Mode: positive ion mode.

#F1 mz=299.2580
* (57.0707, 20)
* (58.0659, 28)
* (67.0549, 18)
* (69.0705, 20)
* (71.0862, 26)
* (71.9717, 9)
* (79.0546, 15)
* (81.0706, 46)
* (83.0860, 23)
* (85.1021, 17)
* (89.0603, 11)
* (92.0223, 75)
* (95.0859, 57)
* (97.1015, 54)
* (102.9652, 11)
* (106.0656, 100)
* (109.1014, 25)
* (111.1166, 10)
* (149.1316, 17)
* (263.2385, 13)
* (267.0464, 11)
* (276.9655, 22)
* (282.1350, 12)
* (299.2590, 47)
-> Composition C18H35O3+; not identified further. Confidence 1.00. Elutes at 3.8 min.
Structure candidates, most likely first: FA 18:1+1O, CCCCCCCCC1OC1CCCCCCCC(=O)O as [M+H]+ (0.25); 9,10-Dihydroxystearic acid, CCCCCCCCC(O)C(O)CCCCCCCC(=O)O as [M+H-H2O]+ (0.05); not listed (0.70)
Peak formulas, by exact mass: 57.0707 = C4H9+; 67.0549 = C5H7+; 69.0705 = C5H9+; 71.0862 = C5H11+; 79.0546 = C6H7+; 81.0706 = C6H9+; 83.0860 = C6H11+; 85.1021 = C6H13+; 95.0859 = C7H11+; 97.1015 = C7H13+; 109.1014 = C8H13+; 111.1166 = C8H15+; 263.2385 = C18H31O+ (2 H2O lost); 299.2590 = C18H35O3+ precursor

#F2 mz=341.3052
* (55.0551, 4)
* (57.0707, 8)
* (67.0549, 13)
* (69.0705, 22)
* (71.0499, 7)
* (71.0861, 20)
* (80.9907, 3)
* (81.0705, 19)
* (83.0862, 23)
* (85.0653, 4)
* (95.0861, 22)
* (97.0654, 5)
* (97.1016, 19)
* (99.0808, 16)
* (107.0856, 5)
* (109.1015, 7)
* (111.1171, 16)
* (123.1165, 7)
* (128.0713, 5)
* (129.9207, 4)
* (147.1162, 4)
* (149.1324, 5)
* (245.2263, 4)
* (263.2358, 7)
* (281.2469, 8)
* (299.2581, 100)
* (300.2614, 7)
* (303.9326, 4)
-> C21H41O3+; most likely C21H40O3 as [M+H]+. No structure assigned. Confidence 0.88. Elutes at 3.8 min.
Peak formulas, by exact mass: 57.0707 = C4H9+; 67.0549 = C5H7+; 69.0705 = C5H9+; 71.0499 = C4H7O+; 71.0861 = C5H11+; 81.0705 = C6H9+; 83.0862 = C6H11+; 85.0653 = C5H9O+; 95.0861 = C7H11+; 97.0654 = C6H9O+; 97.1016 = C7H13+; 99.0808 = C6H11O+; 107.0856 = C8H11+; 109.1015 = C8H13+; 111.1171 = C8H15+; 123.1165 = C9H15+; 149.1324 = C11H17+; 299.2581 = C18H35O3+ (C3H6 lost)

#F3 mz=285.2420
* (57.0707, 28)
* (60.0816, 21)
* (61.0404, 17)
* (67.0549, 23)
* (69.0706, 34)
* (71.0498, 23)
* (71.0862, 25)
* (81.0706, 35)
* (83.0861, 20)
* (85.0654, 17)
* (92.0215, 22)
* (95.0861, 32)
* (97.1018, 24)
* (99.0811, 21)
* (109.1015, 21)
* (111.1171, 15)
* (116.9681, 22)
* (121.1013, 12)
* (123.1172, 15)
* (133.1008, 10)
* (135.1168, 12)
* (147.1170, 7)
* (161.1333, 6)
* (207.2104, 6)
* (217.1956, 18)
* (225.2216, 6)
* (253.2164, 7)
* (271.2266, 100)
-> C17H33O3+; most likely C17H32O3 as [M+H]+. No structure assigned. Confidence 0.89. Elutes at 3.7 min.
Structure candidates for C17H32O3 [M+H]+, most likely first: methyl 12-oxohexadecanoate, CCCCC(=O)CCCCCCCCCCC(=O)OC (0.10); methyl 11-oxohexadecanoate, CCCCCC(=O)CCCCCCCCCC(=O)OC (0.03); not listed (0.87)
Peak formulas, by exact mass: 57.0707 = C4H9+; 67.0549 = C5H7+; 69.0706 = C5H9+; 71.0498 = C4H7O+; 71.0862 = C5H11+; 81.0706 = C6H9+; 83.0861 = C6H11+; 85.0654 = C5H9O+; 95.0861 = C7H11+; 97.1018 = C7H13+; 99.0811 = C6H11O+; 109.1015 = C8H13+; 111.1171 = C8H15+; 121.1013 = C9H13+; 123.1172 = C9H15+; 133.1008 = C10H13+; 135.1168 = C10H15+; 147.1170 = C11H15+; 207.2104 = C15H27+ (C2H6O3 lost); 217.1956 = C16H25+ (CH8O3 lost); 225.2216 = C15H29O+ (C2H4O2 lost); 253.2164 = C16H29O2+ (CH4O lost); 271.2266 = C16H31O3+ (CH2 lost)

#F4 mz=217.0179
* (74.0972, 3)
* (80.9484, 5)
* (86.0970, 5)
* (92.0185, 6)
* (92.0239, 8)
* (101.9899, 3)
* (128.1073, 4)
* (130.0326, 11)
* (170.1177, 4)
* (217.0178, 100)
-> Unknown. Elutes at 3.7 min.

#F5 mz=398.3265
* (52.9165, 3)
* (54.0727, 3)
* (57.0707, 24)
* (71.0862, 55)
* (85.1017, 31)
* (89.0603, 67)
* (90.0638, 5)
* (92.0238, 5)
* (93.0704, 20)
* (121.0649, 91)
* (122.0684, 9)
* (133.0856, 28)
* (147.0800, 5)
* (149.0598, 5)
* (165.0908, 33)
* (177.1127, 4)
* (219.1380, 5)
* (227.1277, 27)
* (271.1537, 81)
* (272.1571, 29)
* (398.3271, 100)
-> C23H44NO4+; most likely C23H40O4 as [M+NH4]+. No structure assigned. Likely class: Phenol ethers. Confidence 0.86. Elutes at 3.7 min.
Peak formulas, by exact mass: 57.0707 = C4H9+; 71.0862 = C5H11+; 85.1017 = C6H13+; 93.0704 = C7H9+; 121.0649 = C8H9O+; 147.0800 = C10H11O+; 149.0598 = C9H9O2+; 165.0908 = C10H13O2+; 227.1277 = C12H19O4+; 398.3271 = C23H44NO4+ precursor

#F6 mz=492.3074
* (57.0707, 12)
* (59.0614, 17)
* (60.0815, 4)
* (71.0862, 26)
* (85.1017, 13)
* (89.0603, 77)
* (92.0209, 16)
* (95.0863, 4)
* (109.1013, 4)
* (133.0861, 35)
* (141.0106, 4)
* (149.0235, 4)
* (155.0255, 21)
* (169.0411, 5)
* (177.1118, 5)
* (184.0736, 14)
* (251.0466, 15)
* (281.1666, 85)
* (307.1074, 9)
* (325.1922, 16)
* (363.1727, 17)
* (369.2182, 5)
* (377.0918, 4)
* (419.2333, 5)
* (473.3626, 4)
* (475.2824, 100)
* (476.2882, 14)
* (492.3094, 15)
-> Neutral losses: NH3 to 475.2824. Small ions: 133.0861 C6H13O3+, 89.0603 C4H9O2+, 85.1017 C6H13+, 71.0862 C5H11+. Commonly read as 133.0861 (polyethylene glycol unit), 89.0603 (polyethylene glycol unit), though other structures fit. Elutes at 3.7 min.

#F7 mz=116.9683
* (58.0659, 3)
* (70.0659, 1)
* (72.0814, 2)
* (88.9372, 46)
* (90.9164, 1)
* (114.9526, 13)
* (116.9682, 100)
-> Likely inorganic or metal-containing ion. Confidence 0.80. Elutes at 3.8 min.

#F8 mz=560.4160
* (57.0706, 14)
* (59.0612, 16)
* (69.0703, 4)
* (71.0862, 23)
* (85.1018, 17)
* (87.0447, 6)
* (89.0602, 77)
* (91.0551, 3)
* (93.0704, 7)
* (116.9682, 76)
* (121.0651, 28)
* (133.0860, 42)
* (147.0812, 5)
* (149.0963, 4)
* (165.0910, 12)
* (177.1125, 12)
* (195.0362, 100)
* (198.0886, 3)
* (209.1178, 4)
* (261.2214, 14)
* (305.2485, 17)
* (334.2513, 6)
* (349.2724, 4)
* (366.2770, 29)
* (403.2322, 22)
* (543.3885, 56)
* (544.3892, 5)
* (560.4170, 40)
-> C30H58NO8+; most likely C30H54O8 as [M+NH4]+. No structure assigned. Confidence 0.98. Elutes at 3.7 min.
Structure candidates for C30H54O8 [M+NH4]+, most likely first: CCCCCCCCCCc1ccc(OCCOCCOCCOCCOCCOCCOCCO)cc1 (in silico) (0.15); not listed (0.85)
Peak formulas, by exact mass: 57.0706 = C4H9+; 69.0703 = C5H9+; 71.0862 = C5H11+; 85.1018 = C6H13+; 87.0447 = C4H7O2+; 93.0704 = C7H9+; 121.0651 = C8H9O+; 147.0812 = C10H11O+; 149.0963 = C10H13O+; 165.0910 = C10H13O2+; 261.2214 = C18H29O+; 305.2485 = C20H33O2+; 366.2770 = C22H38O4+•; 560.4170 = C30H58NO8+ precursor

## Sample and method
Source: Homo sapiens
Acquired on: Q-Exactive MS
Study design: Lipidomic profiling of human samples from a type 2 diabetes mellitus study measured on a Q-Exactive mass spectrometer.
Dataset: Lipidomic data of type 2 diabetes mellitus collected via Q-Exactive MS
